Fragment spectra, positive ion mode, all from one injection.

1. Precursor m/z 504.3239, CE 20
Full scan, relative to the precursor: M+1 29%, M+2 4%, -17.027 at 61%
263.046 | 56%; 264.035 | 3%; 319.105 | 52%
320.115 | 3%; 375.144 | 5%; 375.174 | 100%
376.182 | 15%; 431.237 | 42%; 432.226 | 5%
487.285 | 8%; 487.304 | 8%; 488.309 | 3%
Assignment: [M+NH4]+ of C29H43O4P; best candidate, uncertain: CC(C)(C)c1cc2c(c(C(C)(C)C)c1)OP(=O)(O)Oc1c(cc(C(C)(C)C)cc1C(C)(C)C)C2. (p = 0.61). Retention time: 1.8 min.
Candidates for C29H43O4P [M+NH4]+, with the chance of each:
- CC(C)(C)c1cc2c(c(C(C)(C)C)c1)OP(=O)(O)Oc1c(cc(C(C)(C)C)cc1C(C)(C)C)C2, p=61%
- not listed, p=39%
Annotated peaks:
- 263.046: C13H12O4P+
- 375.174: C21H28O4P+ (loss of C8H19N)
- 431.237: C25H36O4P+ (loss of C4H11N)
- 432.226: C24H35NO4P+ (loss of C5H12)

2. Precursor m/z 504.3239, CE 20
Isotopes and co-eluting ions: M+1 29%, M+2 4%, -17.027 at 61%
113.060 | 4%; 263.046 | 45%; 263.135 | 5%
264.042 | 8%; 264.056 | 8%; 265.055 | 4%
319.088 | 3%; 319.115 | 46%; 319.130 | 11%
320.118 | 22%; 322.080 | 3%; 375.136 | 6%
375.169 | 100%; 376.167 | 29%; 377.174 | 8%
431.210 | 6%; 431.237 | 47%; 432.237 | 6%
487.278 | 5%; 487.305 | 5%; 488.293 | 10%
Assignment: Best ion formula, uncertain: C29H47NO4P+. (p = 0.75). Retention time: 1.8 min.
Annotated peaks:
- 375.169: C21H28O4P+ (loss of C8H19N)
- 376.167: C20H27NO4P+ (loss of C9H20)
- 431.237: C25H36O4P+ (loss of C4H11N)
- 488.293: C28H43NO4P+ (loss of CH4)

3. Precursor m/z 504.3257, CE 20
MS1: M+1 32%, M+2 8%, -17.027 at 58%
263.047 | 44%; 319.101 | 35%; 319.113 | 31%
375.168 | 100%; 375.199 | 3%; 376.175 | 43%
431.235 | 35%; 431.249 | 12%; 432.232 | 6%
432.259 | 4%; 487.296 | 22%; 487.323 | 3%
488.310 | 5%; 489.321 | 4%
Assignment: [M+NH4]+ of C29H43O4P; best candidate, uncertain: CC(C)(C)c1cc2c(c(C(C)(C)C)c1)OP(=O)(O)Oc1c(cc(C(C)(C)C)cc1C(C)(C)C)C2. (p = 0.59). Retention time: 1.8 min.
Candidates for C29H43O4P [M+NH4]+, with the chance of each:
- CC(C)(C)c1cc2c(c(C(C)(C)C)c1)OP(=O)(O)Oc1c(cc(C(C)(C)C)cc1C(C)(C)C)C2, p=59%
- not listed, p=41%
Annotated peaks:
- 375.168: C21H28O4P+ (loss of C8H19N)
- 431.235: C25H36O4P+ (loss of C4H11N)
- 432.232: C24H35NO4P+ (loss of C5H12)
- 487.296: C29H44O4P+ (loss of NH3)

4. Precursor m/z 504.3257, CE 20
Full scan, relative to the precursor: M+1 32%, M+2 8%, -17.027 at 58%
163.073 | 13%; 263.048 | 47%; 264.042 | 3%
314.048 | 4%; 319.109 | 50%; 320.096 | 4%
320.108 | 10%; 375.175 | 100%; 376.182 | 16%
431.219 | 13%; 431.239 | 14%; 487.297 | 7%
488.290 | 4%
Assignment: Best ion formula, uncertain: C29H47NO4P+. (p = 0.62). Retention time: 1.8 min.
Candidates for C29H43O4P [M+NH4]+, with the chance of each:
- CC(C)(C)c1cc2c(c(C(C)(C)C)c1)OP(=O)(O)Oc1c(cc(C(C)(C)C)cc1C(C)(C)C)C2, p=49%
- not listed, p=51%
Annotated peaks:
- 319.109: C17H20O4P+ (loss of C12H27N)
- 320.108: C16H19NO4P+ (loss of C13H28)
- 375.175: C21H28O4P+ (loss of C8H19N)
- 431.239: C25H36O4P+ (loss of C4H11N)
- 487.297: C29H44O4P+ (loss of NH3)

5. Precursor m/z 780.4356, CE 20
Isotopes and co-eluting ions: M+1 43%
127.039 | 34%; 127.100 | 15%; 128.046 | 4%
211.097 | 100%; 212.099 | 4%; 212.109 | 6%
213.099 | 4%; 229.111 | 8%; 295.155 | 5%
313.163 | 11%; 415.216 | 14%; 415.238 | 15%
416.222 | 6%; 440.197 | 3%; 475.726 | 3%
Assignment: Likely formula C37H62O16 ([M+NH4]+, ion C37H66NO16+). (p = 0.90). Retention time: 1.9 min.
Candidates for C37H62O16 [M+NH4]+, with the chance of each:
- CC(C)CC(=O)OC1C(CO)OC(OC2(CO)OC(CO)C(OC(=O)CC(C)C)C2OC(=O)CC(C)C)C(OC(=O)CC(C)C)C1OC(=O)CC(C)C, p=24%
- CC(C)CC(=O)OCC1OC(COC(=O)CC(C)C)(OC2OC(CO)C(OC(=O)CC(C)C)C(OC(=O)CC(C)C)C2OC(=O)CC(C)C)C(O)C1O, p=5%
- CC(C)CC(=O)OCC1OC(CO)(OC2OC(CO)C(OC(=O)CC(C)C)C(O)C2OC(=O)CC(C)C)C(OC(=O)CC(C)C)C1OC(=O)CC(C)C, p=5%
- CC(C)CC(=O)OCC1OC(OC2(CO)OC(COC(=O)CC(C)C)C(OC(=O)CC(C)C)C2OC(=O)CC(C)C)C(OC(=O)CC(C)C)C(O)C1O, p=3%
- not listed, p=63%
Annotated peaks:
- 127.039: C6H7O3+
- 211.097: C11H15O4+
- 212.109: C14H14NO+
- 295.155: C16H23O5+
- 313.163: C16H25O6+
- 415.216: C17H35O11+
- 415.238: C32H31+

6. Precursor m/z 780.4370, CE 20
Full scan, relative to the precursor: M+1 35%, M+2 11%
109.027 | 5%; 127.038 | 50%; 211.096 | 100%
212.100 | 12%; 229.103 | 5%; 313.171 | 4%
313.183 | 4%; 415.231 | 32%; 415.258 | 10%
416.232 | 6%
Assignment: Likely formula C37H62O16 ([M+NH4]+, ion C37H66NO16+). (p = 0.95). Retention time: 1.9 min.
Candidates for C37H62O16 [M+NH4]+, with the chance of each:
- CC(C)CC(=O)OC1C(CO)OC(OC2(CO)OC(CO)C(OC(=O)CC(C)C)C2OC(=O)CC(C)C)C(OC(=O)CC(C)C)C1OC(=O)CC(C)C, p=24%
- CC(C)CC(=O)OCC1OC(COC(=O)CC(C)C)(OC2OC(CO)C(OC(=O)CC(C)C)C(OC(=O)CC(C)C)C2OC(=O)CC(C)C)C(O)C1O, p=5%
- CC(C)CC(=O)OCC1OC(CO)(OC2OC(CO)C(OC(=O)CC(C)C)C(O)C2OC(=O)CC(C)C)C(OC(=O)CC(C)C)C1OC(=O)CC(C)C, p=5%
- CC(C)CC(=O)OCC1OC(OC2(CO)OC(COC(=O)CC(C)C)C(OC(=O)CC(C)C)C2OC(=O)CC(C)C)C(OC(=O)CC(C)C)C(O)C1O, p=3%
- not listed, p=63%
Annotated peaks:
- 109.027: C6H5O2+
- 127.038: C6H7O3+
- 211.096: C11H15O4+
- 229.103: C18H13+

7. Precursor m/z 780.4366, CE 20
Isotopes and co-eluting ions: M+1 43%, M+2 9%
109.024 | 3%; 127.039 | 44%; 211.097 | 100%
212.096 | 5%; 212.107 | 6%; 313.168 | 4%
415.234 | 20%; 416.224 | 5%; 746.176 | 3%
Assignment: Likely formula C37H62O16 ([M+NH4]+, ion C37H66NO16+). (p = 0.94). Retention time: 2.0 min.
Candidates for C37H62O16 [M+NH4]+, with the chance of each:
- CC(C)CC(=O)OC1C(CO)OC(OC2(CO)OC(CO)C(OC(=O)CC(C)C)C2OC(=O)CC(C)C)C(OC(=O)CC(C)C)C1OC(=O)CC(C)C, p=24%
- CC(C)CC(=O)OCC1OC(COC(=O)CC(C)C)(OC2OC(CO)C(OC(=O)CC(C)C)C(OC(=O)CC(C)C)C2OC(=O)CC(C)C)C(O)C1O, p=5%
- CC(C)CC(=O)OCC1OC(CO)(OC2OC(CO)C(OC(=O)CC(C)C)C(O)C2OC(=O)CC(C)C)C(OC(=O)CC(C)C)C1OC(=O)CC(C)C, p=5%
- CC(C)CC(=O)OCC1OC(OC2(CO)OC(COC(=O)CC(C)C)C(OC(=O)CC(C)C)C2OC(=O)CC(C)C)C(OC(=O)CC(C)C)C(O)C1O, p=3%
- not listed, p=63%
Annotated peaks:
- 127.039: C6H7O3+
- 211.097: C11H15O4+
- 212.107: C14H14NO+
- 415.234: C21H35O8+

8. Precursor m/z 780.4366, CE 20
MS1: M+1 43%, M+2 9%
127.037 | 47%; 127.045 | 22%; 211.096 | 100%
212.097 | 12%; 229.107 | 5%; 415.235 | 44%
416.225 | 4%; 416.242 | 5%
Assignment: Likely formula C37H62O16 ([M+NH4]+, ion C37H66NO16+). (p = 0.94). Retention time: 2.0 min.
Candidates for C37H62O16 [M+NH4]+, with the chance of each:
- CC(C)CC(=O)OC1C(CO)OC(OC2(CO)OC(CO)C(OC(=O)CC(C)C)C2OC(=O)CC(C)C)C(OC(=O)CC(C)C)C1OC(=O)CC(C)C, p=24%
- CC(C)CC(=O)OCC1OC(COC(=O)CC(C)C)(OC2OC(CO)C(OC(=O)CC(C)C)C(OC(=O)CC(C)C)C2OC(=O)CC(C)C)C(O)C1O, p=5%
- CC(C)CC(=O)OCC1OC(CO)(OC2OC(CO)C(OC(=O)CC(C)C)C(O)C2OC(=O)CC(C)C)C(OC(=O)CC(C)C)C1OC(=O)CC(C)C, p=5%
- CC(C)CC(=O)OCC1OC(OC2(CO)OC(COC(=O)CC(C)C)C(OC(=O)CC(C)C)C2OC(=O)CC(C)C)C(OC(=O)CC(C)C)C(O)C1O, p=3%
- not listed, p=63%
Annotated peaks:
- 127.037: C6H7O3+
- 211.096: C11H15O4+
- 229.107: C11H17O5+
- 415.235: C21H35O8+

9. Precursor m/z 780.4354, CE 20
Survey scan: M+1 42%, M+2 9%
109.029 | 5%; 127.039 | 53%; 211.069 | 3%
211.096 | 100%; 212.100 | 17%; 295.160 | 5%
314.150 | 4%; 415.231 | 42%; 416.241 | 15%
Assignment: Likely formula C37H62O16 ([M+NH4]+, ion C37H66NO16+). (p = 0.95). Retention time: 2.0 min.
Candidates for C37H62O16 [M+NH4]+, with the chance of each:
- CC(C)CC(=O)OC1C(CO)OC(OC2(CO)OC(CO)C(OC(=O)CC(C)C)C2OC(=O)CC(C)C)C(OC(=O)CC(C)C)C1OC(=O)CC(C)C, p=24%
- CC(C)CC(=O)OCC1OC(COC(=O)CC(C)C)(OC2OC(CO)C(OC(=O)CC(C)C)C(OC(=O)CC(C)C)C2OC(=O)CC(C)C)C(O)C1O, p=5%
- CC(C)CC(=O)OCC1OC(CO)(OC2OC(CO)C(OC(=O)CC(C)C)C(O)C2OC(=O)CC(C)C)C(OC(=O)CC(C)C)C1OC(=O)CC(C)C, p=5%
- CC(C)CC(=O)OCC1OC(OC2(CO)OC(COC(=O)CC(C)C)C(OC(=O)CC(C)C)C2OC(=O)CC(C)C)C(OC(=O)CC(C)C)C(O)C1O, p=3%
- not listed, p=63%
Annotated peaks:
- 109.029: C6H5O2+
- 127.039: C6H7O3+
- 211.096: C11H15O4+

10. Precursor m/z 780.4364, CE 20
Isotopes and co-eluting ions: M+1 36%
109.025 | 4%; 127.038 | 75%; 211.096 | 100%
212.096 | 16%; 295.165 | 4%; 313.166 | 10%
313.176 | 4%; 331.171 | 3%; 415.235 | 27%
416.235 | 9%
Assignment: Likely formula C37H62O16 ([M+NH4]+, ion C37H66NO16+). (p = 0.95). Retention time: 2.0 min.
Candidates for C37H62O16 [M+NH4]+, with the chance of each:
- CC(C)CC(=O)OC1C(CO)OC(OC2(CO)OC(CO)C(OC(=O)CC(C)C)C2OC(=O)CC(C)C)C(OC(=O)CC(C)C)C1OC(=O)CC(C)C, p=24%
- CC(C)CC(=O)OCC1OC(COC(=O)CC(C)C)(OC2OC(CO)C(OC(=O)CC(C)C)C(OC(=O)CC(C)C)C2OC(=O)CC(C)C)C(O)C1O, p=5%
- CC(C)CC(=O)OCC1OC(CO)(OC2OC(CO)C(OC(=O)CC(C)C)C(O)C2OC(=O)CC(C)C)C(OC(=O)CC(C)C)C1OC(=O)CC(C)C, p=5%
- CC(C)CC(=O)OCC1OC(OC2(CO)OC(COC(=O)CC(C)C)C(OC(=O)CC(C)C)C2OC(=O)CC(C)C)C(OC(=O)CC(C)C)C(O)C1O, p=3%
- not listed, p=63%
Annotated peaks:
- 127.038: C6H7O3+
- 211.096: C11H15O4+
- 313.166: C16H25O6+
- 415.235: C21H35O8+

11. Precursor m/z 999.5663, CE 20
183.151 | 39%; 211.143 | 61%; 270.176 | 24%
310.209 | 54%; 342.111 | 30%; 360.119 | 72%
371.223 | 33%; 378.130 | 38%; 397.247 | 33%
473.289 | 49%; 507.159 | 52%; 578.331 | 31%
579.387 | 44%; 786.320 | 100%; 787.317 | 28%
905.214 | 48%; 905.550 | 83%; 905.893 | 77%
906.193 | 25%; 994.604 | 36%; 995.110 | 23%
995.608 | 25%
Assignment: Reads as multiply charged ion. This ion alone may not settle the call. (p = 0.90) The spectrum may be mixed. Retention time: 2.0 min.

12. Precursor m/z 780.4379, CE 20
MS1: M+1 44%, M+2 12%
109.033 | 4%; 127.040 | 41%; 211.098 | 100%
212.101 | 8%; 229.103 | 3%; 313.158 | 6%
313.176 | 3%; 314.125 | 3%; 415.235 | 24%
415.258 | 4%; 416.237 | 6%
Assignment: Likely formula C37H62O16 ([M+NH4]+, ion C37H66NO16+). (p = 0.95). Retention time: 2.0 min.
Candidates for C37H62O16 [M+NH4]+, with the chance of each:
- CC(C)CC(=O)OC1C(CO)OC(OC2(CO)OC(CO)C(OC(=O)CC(C)C)C2OC(=O)CC(C)C)C(OC(=O)CC(C)C)C1OC(=O)CC(C)C, p=24%
- CC(C)CC(=O)OCC1OC(COC(=O)CC(C)C)(OC2OC(CO)C(OC(=O)CC(C)C)C(OC(=O)CC(C)C)C2OC(=O)CC(C)C)C(O)C1O, p=5%
- CC(C)CC(=O)OCC1OC(CO)(OC2OC(CO)C(OC(=O)CC(C)C)C(O)C2OC(=O)CC(C)C)C(OC(=O)CC(C)C)C1OC(=O)CC(C)C, p=5%
- CC(C)CC(=O)OCC1OC(OC2(CO)OC(COC(=O)CC(C)C)C(OC(=O)CC(C)C)C2OC(=O)CC(C)C)C(OC(=O)CC(C)C)C(O)C1O, p=3%
- not listed, p=63%
Annotated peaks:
- 127.040: C6H7O3+
- 211.098: C11H15O4+
- 313.158: C23H21O+
- 415.235: C21H35O8+

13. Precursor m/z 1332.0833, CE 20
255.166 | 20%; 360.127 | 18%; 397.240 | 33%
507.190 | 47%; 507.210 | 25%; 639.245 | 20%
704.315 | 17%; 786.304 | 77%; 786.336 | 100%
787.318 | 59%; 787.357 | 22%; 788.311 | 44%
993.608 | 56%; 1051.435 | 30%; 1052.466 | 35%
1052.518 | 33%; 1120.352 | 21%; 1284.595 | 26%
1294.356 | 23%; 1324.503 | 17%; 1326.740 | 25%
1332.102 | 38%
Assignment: Reads as multiply charged ion. This ion alone may not settle the call. (p = 0.90) The spectrum may be mixed. Retention time: 2.0 min.

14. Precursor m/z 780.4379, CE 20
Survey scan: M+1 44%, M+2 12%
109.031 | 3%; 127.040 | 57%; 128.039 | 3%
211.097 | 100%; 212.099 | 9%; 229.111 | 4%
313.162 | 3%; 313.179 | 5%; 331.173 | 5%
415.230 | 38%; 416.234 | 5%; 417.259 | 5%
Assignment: Likely formula C37H62O16 ([M+NH4]+, ion C37H66NO16+). Class: Saccharolipids. (p = 0.96). Retention time: 2.0 min.
Candidates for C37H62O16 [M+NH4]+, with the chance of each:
- CC(C)CC(=O)OC1C(CO)OC(OC2(CO)OC(CO)C(OC(=O)CC(C)C)C2OC(=O)CC(C)C)C(OC(=O)CC(C)C)C1OC(=O)CC(C)C, p=24%
- CC(C)CC(=O)OCC1OC(COC(=O)CC(C)C)(OC2OC(CO)C(OC(=O)CC(C)C)C(OC(=O)CC(C)C)C2OC(=O)CC(C)C)C(O)C1O, p=5%
- CC(C)CC(=O)OCC1OC(CO)(OC2OC(CO)C(OC(=O)CC(C)C)C(O)C2OC(=O)CC(C)C)C(OC(=O)CC(C)C)C1OC(=O)CC(C)C, p=5%
- CC(C)CC(=O)OCC1OC(OC2(CO)OC(COC(=O)CC(C)C)C(OC(=O)CC(C)C)C2OC(=O)CC(C)C)C(OC(=O)CC(C)C)C(O)C1O, p=3%
- not listed, p=63%
Annotated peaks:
- 127.040: C6H7O3+
- 211.097: C11H15O4+
- 313.179: C20H25O3+
- 331.173: C16H27O7+
- 417.259: C32H33+

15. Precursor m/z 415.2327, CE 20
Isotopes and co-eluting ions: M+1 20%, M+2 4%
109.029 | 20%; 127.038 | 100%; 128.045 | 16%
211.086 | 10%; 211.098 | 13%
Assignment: Tentative formulas, best first: C22H31N4O4+ (score 0.34, explains 94%). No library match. Retention time: 2.0 min.

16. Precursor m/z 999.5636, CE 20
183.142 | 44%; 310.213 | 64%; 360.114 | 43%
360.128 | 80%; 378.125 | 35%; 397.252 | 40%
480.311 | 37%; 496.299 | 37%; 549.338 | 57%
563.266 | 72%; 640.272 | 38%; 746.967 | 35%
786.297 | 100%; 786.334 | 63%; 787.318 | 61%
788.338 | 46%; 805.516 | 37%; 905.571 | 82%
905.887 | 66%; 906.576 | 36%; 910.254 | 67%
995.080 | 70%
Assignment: Reads as multiply charged ion. This ion alone may not settle the call. (p = 0.90) The spectrum may be mixed. Retention time: 2.0 min.

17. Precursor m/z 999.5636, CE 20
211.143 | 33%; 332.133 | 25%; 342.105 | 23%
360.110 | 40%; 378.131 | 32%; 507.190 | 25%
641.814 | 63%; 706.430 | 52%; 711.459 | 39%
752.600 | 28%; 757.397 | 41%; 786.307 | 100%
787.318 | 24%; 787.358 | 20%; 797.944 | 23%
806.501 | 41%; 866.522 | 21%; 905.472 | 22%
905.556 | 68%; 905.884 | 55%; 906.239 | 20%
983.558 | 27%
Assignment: Reads as multiply charged ion. This ion alone may not settle the call. (p = 0.90) The spectrum may be mixed. Retention time: 2.0 min.

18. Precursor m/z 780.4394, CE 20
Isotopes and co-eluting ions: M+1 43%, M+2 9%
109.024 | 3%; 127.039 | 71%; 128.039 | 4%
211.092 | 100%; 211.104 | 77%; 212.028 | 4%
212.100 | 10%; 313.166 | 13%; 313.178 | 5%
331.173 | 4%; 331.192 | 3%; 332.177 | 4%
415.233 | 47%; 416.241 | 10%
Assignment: The ion is C37H66NO16+. (p = 0.96). Retention time: 2.0 min.
Annotated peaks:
- 127.039: C6H7O3+
- 313.166: C16H25O6+
- 313.178: C20H25O3+
- 415.233: C21H35O8+

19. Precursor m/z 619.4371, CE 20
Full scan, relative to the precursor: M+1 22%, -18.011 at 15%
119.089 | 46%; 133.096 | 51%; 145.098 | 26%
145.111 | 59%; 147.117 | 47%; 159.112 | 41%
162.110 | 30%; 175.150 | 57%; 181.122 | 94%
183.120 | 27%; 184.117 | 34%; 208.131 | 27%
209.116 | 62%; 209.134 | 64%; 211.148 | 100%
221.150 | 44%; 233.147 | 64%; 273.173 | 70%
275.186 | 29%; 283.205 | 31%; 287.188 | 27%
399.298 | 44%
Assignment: Small ions: 133.096 C5H13N2O2+. Formula: undetermined. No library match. Retention time: 2.0 min.

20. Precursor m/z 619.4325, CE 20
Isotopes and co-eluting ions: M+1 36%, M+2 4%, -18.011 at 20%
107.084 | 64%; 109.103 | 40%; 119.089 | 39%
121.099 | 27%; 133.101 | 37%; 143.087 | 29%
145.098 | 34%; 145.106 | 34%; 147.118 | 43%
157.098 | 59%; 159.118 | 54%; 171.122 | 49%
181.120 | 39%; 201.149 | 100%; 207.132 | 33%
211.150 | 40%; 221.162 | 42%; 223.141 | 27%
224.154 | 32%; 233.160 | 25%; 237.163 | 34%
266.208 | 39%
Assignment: Best ion formula, uncertain: C40H59O5+. Much of the strong signal is not assigned to this ion. Retention time: 2.0 min.

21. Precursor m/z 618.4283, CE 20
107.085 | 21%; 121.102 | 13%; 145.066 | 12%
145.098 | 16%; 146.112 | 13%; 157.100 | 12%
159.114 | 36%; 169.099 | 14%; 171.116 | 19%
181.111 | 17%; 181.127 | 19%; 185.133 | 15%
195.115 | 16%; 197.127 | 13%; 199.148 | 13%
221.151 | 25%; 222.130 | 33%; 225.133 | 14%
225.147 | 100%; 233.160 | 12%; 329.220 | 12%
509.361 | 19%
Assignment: Small ions: 121.102 C9H13+. Formula: undetermined. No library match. Retention time: 2.1 min.

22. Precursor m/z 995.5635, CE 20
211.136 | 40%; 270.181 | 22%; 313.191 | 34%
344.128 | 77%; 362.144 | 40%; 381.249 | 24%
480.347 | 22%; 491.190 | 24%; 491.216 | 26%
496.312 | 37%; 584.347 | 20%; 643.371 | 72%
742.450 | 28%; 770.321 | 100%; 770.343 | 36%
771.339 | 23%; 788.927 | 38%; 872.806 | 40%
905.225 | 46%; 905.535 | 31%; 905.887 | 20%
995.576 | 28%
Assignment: Reads as multiply charged ion. This ion alone may not settle the call. (p = 0.90) The spectrum may be mixed. Retention time: 2.1 min.

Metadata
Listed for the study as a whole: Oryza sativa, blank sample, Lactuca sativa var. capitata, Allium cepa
Acquired on: Waters Xevo G2 Q-Tof
Sample: growth med: soil (promix and vermiculite); tissue: leaf, stem; organism: Cichorium endivia
Dataset: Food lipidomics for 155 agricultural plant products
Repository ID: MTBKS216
